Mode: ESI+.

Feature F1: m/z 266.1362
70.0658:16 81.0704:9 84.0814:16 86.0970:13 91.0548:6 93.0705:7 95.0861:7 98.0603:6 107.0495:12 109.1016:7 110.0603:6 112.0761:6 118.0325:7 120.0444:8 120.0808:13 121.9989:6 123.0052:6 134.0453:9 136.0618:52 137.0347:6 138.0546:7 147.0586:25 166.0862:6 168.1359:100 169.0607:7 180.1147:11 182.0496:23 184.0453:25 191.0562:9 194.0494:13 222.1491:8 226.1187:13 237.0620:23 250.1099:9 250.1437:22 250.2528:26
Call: Best ion formula, uncertain: C12H21NNaO4+. This scan alone may not settle the call. Eluted at 8.8 min.

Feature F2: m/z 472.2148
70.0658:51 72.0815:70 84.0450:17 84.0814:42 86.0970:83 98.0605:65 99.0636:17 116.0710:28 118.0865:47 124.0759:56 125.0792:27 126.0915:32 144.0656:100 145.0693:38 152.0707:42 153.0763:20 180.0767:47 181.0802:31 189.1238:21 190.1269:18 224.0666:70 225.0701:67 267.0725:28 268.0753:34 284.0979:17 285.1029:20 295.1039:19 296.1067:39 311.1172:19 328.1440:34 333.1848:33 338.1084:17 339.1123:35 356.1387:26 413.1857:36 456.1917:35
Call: By mass alone: 152.0707 C8H10NO2+, 144.0656 C6H10NO3+, 126.0915 C7H12NO+, 124.0759 C7H10NO+, 118.0865 C5H12NO2+, 116.0710 C5H10NO2+, 98.0605 C5H8NO+, 86.0970 C5H12N+, 84.0814 C5H10N+, 84.0450 C4H6NO+, 72.0815 C4H10N+, 70.0658 C4H8N+. Often a marker: 86.0970 (leucine or isoleucine immonium), 84.0814 (lysine or pipecolate immonium), 84.0450 (glutamate or glutamine fragment); isomers are possible. Eluted at 8.8 min.

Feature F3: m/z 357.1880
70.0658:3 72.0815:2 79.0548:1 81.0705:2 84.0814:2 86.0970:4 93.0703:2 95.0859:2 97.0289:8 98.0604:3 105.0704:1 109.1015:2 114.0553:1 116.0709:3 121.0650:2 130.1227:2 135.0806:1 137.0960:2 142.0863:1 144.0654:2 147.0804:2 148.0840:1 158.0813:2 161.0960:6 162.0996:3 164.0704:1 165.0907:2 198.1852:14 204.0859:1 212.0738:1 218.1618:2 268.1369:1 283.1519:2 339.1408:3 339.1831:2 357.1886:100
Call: By mass alone: 161.0960 C11H13O+, 158.0813 C7H12NO3+, 144.0654 C6H10NO3+, 142.0863 C7H12NO2+, 137.0960 C9H13O+, 135.0806 C9H11O+, 130.1227 C7H16NO+, 121.0650 C8H9O+, 116.0709 C5H10NO2+, 114.0553 C5H8NO2+, 109.1015 C8H13+, 105.0704 C8H9+, 98.0604 C5H8NO+, 97.0289 C5H5O2+, 95.0859 C7H11+, 93.0703 C7H9+, 86.0970 C5H12N+, 84.0814 C5H10N+, 81.0705 C6H9+, 79.0548 C6H7+, 72.0815 C4H10N+, 70.0658 C4H8N+. Often a marker: 86.0970 (leucine or isoleucine immonium), 84.0814 (lysine or pipecolate immonium), 70.0658 (proline immonium); isomers are possible. Eluted at 9.0 min.

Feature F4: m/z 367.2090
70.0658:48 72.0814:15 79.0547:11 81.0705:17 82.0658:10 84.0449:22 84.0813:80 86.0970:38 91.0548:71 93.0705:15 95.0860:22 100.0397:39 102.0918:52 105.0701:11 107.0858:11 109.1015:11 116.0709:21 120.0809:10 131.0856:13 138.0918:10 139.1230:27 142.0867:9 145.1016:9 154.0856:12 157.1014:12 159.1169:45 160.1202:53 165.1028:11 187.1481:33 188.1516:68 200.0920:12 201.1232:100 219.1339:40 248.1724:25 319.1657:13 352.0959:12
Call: By mass alone: 165.1028 C9H13N2O+, 159.1169 C12H15+, 157.1014 C12H13+, 145.1016 C11H13+, 142.0867 C7H12NO2+, 139.1230 C8H15N2+, 138.0918 C8H12NO+, 131.0856 C10H11+, 120.0809 C8H10N+, 116.0709 C5H10NO2+, 109.1015 C8H13+, 107.0858 C8H11+, 105.0701 C8H9+, 102.0918 C5H12NO+, 100.0397 C4H6NO2+, 95.0860 C7H11+, 93.0705 C7H9+, 91.0548 C7H7+, 86.0970 C5H12N+, 84.0813 C5H10N+, 84.0449 C4H6NO+, 82.0658 C5H8N+, 81.0705 C6H9+, 79.0547 C6H7+, 72.0814 C4H10N+. Often a marker: 91.0548 (benzyl or tropylium), 86.0970 (leucine or isoleucine immonium), 84.0813 (lysine or pipecolate immonium); isomers are possible. Formula candidates: C16H27N6O4+ (89% of fragment height). Eluted at 9.1 min.

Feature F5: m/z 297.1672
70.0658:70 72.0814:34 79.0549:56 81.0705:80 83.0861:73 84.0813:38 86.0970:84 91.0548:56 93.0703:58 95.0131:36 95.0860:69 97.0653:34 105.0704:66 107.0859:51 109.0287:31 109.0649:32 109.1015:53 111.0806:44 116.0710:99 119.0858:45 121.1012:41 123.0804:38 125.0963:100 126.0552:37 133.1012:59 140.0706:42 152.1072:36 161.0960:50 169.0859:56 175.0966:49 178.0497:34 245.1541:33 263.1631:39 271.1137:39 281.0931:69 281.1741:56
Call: By mass alone: 152.1072 C9H14NO+, 133.1012 C10H13+, 125.0963 C8H13O+, 121.1012 C9H13+, 119.0858 C9H11+, 116.0710 C5H10NO2+, 111.0806 C7H11O+, 109.1015 C8H13+, 107.0859 C8H11+, 105.0704 C8H9+, 97.0653 C6H9O+, 95.0860 C7H11+, 95.0131 C5H3O2+, 93.0703 C7H9+, 91.0548 C7H7+, 86.0970 C5H12N+, 84.0813 C5H10N+, 83.0861 C6H11+, 81.0705 C6H9+, 79.0549 C6H7+, 72.0814 C4H10N+, 70.0658 C4H8N+. Often a marker: 91.0548 (benzyl or tropylium), 86.0970 (leucine or isoleucine immonium), 84.0813 (lysine or pipecolate immonium); isomers are possible. Eluted at 9.2 min.

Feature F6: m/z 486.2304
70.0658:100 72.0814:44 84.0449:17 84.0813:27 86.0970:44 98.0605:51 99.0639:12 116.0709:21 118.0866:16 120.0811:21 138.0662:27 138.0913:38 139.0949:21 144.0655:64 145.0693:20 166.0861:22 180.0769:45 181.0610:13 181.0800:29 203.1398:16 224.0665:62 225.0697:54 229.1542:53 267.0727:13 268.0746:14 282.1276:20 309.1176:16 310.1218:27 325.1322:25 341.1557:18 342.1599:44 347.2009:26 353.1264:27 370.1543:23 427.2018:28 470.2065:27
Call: By mass alone: 144.0655 C6H10NO3+, 138.0913 C8H12NO+, 138.0662 C6H8N3O+, 120.0811 C8H10N+, 118.0866 C5H12NO2+, 116.0709 C5H10NO2+, 98.0605 C5H8NO+, 86.0970 C5H12N+, 84.0813 C5H10N+, 84.0449 C4H6NO+, 72.0814 C4H10N+, 70.0658 C4H8N+. Often a marker: 120.0811 (phenylalanine immonium), 86.0970 (leucine or isoleucine immonium), 84.0813 (lysine or pipecolate immonium); isomers are possible. Eluted at 9.4 min.

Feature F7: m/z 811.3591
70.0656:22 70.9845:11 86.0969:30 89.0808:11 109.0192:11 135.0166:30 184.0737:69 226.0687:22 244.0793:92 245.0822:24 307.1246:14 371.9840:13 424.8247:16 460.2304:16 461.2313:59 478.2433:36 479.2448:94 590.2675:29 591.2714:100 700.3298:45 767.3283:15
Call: By mass alone: 86.0969 C5H12N+, 70.0656 C4H8N+. Often a marker: 70.0656 (proline immonium); isomers are possible. Eluted at 9.6 min.

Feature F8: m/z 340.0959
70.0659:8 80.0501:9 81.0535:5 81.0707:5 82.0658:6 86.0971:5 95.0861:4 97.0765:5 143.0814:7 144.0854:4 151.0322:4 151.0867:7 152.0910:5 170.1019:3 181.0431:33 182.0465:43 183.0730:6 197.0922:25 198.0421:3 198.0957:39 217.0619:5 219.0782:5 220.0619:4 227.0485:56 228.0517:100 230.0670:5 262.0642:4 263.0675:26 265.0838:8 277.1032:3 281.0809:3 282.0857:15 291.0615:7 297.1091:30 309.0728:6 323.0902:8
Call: By mass alone: 151.0867 C8H11N2O+, 143.0814 C6H11N2O2+, 97.0765 C5H9N2+, 82.0658 C5H8N+, 80.0501 C5H6N+. Eluted at 9.6 min.

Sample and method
Source: Streptomyces clavuligerus
Acquired on: Q Exactive
Extract: methanol
Genotype: nocE overexpression
Title: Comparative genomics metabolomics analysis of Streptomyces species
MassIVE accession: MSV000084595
